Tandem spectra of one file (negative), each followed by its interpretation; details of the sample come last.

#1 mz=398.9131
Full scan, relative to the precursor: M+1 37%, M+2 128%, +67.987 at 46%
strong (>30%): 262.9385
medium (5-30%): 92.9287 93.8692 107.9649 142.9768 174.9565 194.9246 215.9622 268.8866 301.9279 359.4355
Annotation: Likely inorganic or metal-containing ion. Confidence 0.80. tR 4.2 min. CE 25.

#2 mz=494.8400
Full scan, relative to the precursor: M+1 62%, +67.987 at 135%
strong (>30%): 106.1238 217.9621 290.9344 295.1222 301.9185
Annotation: Likely inorganic or metal-containing ion. Confidence 0.65. tR 4.2 min. CE 25.

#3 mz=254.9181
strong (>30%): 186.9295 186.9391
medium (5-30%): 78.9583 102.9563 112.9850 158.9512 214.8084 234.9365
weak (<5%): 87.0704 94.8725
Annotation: Likely inorganic or metal-containing ion. Confidence 0.80. The spectrum may be mixed. tR 4.2 min. CE 25.

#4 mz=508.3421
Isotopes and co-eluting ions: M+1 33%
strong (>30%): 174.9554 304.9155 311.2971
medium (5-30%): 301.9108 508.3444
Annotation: Composition C25H51NO7P-; not identified further. A better scan would help confirm this. Some main peaks are unassigned, so the spectrum may be mixed. tR 4.2 min. CE 25.

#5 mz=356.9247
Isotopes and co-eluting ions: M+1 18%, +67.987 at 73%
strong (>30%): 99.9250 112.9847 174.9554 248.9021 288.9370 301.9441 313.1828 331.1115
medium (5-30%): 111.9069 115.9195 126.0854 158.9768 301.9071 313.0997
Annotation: Likely inorganic or metal-containing ion. Confidence 0.80. tR 4.3 min. CE 25.

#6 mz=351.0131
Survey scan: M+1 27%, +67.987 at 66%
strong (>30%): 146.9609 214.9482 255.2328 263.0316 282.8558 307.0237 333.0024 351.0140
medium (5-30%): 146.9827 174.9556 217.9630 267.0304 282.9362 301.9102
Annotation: Ion formula probably C16H8NaO8-. Another ion of the same compound would help confirm this. Some main peaks are unassigned, so the spectrum may be mixed. tR 4.3 min. CE 25.

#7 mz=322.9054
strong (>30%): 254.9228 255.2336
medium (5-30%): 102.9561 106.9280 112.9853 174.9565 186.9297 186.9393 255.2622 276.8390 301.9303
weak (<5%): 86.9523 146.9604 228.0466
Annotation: Likely inorganic or metal-containing ion. Confidence 0.80. The spectrum may be mixed. tR 4.4 min. CE 25.

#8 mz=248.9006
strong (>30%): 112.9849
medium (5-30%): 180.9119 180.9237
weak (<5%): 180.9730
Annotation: Likely inorganic or metal-containing ion. Confidence 0.80. The spectrum may be mixed. tR 4.4 min. CE 25.

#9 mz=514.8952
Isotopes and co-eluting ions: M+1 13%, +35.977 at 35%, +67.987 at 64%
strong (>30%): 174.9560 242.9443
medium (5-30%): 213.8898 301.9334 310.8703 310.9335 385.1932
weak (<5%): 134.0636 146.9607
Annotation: Likely inorganic or metal-containing ion. Confidence 0.80. tR 4.4 min. CE 25.

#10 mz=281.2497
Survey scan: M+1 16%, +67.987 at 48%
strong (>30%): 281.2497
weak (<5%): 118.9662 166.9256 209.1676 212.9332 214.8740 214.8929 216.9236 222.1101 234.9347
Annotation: Ion formula probably C18H33O2-. tR 4.5 min. CE 25.

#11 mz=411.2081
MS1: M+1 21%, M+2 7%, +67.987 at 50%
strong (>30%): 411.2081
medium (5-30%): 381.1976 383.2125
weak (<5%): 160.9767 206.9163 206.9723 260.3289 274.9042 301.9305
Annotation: Mass differences fit CO to 383.2125, CH2O to 381.1976. Formula: undetermined. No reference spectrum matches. tR 4.5 min. CE 25.

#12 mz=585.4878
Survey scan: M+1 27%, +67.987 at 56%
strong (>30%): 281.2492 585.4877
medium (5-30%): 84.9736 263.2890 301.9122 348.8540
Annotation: Ranked ion formulas (unconfirmed): C33H65N2O6- 0.09. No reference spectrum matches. tR 4.5 min. CE 25.

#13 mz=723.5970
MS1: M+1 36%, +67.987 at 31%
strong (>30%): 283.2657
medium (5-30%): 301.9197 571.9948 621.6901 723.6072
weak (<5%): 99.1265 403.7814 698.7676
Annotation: Ranked ion formulas (unconfirmed): C47H79O5- 0.30. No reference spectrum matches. tR 4.5 min. CE 25.

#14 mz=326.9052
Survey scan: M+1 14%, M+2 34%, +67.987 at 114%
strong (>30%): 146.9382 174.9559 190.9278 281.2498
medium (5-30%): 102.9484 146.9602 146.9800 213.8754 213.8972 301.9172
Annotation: Likely inorganic or metal-containing ion. Confidence 0.80. tR 4.5 min. CE 25.

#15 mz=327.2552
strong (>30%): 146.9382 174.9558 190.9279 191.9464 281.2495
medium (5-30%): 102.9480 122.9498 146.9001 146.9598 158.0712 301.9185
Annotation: Composition C19H35O4-; not identified further. Some main peaks are unassigned, so the spectrum may be mixed. The spectrum may be mixed. tR 4.5 min. CE 25.

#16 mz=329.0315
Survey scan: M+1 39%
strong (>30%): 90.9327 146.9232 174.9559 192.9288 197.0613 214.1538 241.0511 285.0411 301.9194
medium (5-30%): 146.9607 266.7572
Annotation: C16H9O8-; most likely C16H10O8 as [M-H]-. No structure assigned. Some main peaks are unassigned, so the spectrum may be mixed. tR 4.5 min. CE 25.

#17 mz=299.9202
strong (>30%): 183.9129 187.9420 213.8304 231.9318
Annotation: Likely inorganic or metal-containing ion. Confidence 0.65. tR 4.6 min. CE 25.

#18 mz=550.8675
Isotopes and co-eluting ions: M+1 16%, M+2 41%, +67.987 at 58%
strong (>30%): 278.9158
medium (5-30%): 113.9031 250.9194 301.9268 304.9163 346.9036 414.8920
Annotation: Likely inorganic or metal-containing ion. Confidence 0.80. tR 4.6 min. CE 25.

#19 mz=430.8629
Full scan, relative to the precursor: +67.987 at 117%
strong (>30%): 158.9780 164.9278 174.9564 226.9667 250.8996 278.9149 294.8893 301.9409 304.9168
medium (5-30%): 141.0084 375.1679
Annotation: Likely inorganic or metal-containing ion. Confidence 0.80. tR 4.6 min. CE 25.

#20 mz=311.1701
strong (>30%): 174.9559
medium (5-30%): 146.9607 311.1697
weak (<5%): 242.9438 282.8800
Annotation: Ion formula probably C17H27O3S-. The call may need more than this one scan. Some main peaks are unassigned, so the spectrum may be mixed. The spectrum may be mixed. tR 4.6 min. CE 25.

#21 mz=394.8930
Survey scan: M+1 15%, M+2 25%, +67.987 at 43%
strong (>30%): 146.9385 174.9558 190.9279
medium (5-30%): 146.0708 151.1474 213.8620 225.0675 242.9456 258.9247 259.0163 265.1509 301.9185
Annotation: Likely inorganic or metal-containing ion. Confidence 0.80. tR 4.7 min. CE 25.

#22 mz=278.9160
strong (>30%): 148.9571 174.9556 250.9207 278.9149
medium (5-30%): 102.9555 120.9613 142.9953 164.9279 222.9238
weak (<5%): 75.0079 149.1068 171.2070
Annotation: Likely inorganic or metal-containing ion. Confidence 0.80. tR 4.7 min. CE 25.

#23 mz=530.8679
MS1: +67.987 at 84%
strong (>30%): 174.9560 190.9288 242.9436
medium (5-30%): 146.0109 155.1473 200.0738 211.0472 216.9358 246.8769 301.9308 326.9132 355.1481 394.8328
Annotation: Likely inorganic or metal-containing ion. Confidence 0.80. tR 4.7 min. CE 25.

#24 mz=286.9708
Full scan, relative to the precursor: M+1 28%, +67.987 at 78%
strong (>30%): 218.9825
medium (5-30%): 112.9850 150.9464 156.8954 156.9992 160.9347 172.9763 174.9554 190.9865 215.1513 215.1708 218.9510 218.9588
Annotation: Likely inorganic or metal-containing ion. Confidence 0.80. tR 4.7 min. CE 25.

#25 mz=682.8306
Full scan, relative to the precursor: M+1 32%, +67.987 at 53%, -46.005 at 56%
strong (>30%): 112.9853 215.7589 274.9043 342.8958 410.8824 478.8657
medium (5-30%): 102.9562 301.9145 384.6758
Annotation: Likely inorganic or metal-containing ion. Confidence 0.80. tR 4.7 min. CE 25.

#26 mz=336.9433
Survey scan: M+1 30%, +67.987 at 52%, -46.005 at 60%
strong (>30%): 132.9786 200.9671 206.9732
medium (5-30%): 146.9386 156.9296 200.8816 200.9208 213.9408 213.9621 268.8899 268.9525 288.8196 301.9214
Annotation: Likely inorganic or metal-containing ion. Confidence 0.80. tR 4.7 min. CE 25.

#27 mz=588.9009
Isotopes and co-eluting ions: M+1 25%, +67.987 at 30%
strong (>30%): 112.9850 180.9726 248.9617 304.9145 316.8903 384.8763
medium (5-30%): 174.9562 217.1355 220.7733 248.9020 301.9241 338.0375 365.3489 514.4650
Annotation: Likely inorganic or metal-containing ion. Confidence 0.80. tR 4.7 min. CE 25.

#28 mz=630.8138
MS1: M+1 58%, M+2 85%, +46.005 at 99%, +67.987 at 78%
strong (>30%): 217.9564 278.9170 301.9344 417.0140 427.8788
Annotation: Likely inorganic or metal-containing ion. Confidence 0.65. tR 4.7 min. CE 25.

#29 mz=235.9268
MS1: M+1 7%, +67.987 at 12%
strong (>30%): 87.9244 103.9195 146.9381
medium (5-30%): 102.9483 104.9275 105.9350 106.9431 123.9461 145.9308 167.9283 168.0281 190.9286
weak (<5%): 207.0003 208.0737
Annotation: Likely inorganic or metal-containing ion. Confidence 0.80. tR 4.7 min. CE 25.

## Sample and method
Species: Homo sapiens
Acquired on: ABI Sciex 6600 TripleTOF
Run details: strain: PLC/PRF/5 (PLC) hepatocellular carcinoma cell line; genotype: wild type; material: Cultured cells; chromatography: HILIC; ACQUITY UPLC BEH Amide (100 x 2.1mm,1.7um)
Title: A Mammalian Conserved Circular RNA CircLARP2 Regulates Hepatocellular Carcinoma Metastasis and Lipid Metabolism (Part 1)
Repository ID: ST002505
